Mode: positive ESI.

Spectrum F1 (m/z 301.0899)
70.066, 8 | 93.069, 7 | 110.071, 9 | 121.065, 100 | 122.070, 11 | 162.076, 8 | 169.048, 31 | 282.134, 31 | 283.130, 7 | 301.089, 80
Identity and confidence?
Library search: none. No formula scored well. Neutral losses: C5H8O4 to 169.048. Fragments with one fitting formula: 162.076 C6H12NO4+, 121.065 C8H9O+, 110.071 C5H8N3+. RT = 0.4 min

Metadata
Organism or sample type: Acinonyx jubatus
Instrument: maXis
Health: unhealthy (liver necrosis syndrome or other condition)
Material: feces
Data set: SEED - Cheetah diet / liver necrosis study
MassIVE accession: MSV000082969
